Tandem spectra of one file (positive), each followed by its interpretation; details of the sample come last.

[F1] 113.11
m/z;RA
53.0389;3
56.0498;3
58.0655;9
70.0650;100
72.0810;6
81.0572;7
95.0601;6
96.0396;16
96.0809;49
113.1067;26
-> No confident formula. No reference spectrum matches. Retention 9.9 min.

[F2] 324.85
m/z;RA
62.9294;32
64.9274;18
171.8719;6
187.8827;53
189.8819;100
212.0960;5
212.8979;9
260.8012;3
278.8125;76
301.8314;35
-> Likely inorganic or metal-containing ion. Confidence 0.80. Retention 9.9 min.

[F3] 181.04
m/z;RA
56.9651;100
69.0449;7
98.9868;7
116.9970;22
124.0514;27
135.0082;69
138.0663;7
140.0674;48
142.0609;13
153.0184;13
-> Reads as calcium adduct ion (CaC5H9N4O+). Confidence 0.67. Retention 9.9 min.

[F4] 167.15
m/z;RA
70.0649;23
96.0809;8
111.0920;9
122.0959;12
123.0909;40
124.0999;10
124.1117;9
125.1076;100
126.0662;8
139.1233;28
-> No confident formula. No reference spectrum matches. Retention 9.9 min.

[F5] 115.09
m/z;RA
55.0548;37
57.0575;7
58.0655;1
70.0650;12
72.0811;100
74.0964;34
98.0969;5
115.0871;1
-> No confident formula. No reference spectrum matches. Retention 9.9 min.

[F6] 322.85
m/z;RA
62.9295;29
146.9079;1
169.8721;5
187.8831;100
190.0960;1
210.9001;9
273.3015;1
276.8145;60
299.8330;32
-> Likely inorganic or metal-containing ion. Confidence 0.80. Retention 10.0 min.

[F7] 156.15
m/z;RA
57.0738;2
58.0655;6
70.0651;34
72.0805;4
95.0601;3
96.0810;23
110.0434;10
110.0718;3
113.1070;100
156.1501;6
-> By mass alone: 113.1070 C6H13N2+, 96.0810 C6H10N+, 70.0651 C4H8N+, 58.0655 C3H8N+. No confident formula. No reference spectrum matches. Retention 10.0 min.

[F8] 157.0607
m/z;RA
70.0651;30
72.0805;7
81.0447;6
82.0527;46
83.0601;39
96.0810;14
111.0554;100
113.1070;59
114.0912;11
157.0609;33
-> By mass alone: 111.0554 C5H7N2O+, 83.0601 C4H7N2+, 81.0447 C4H5N2+, 70.0651 C4H8N+. No confident formula. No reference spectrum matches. Retention 10.0 min.

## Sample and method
Organism or sample type: Homo sapiens
Instrument: Q Exactive
Sample metadata: clinical group: resistant hypertension patients; extract: chloroform/methanol/water (1:3:1); material: urine; method: pHILIC, Q Exactive, positive mode MS/MS; smoking: NonSmoker
Project: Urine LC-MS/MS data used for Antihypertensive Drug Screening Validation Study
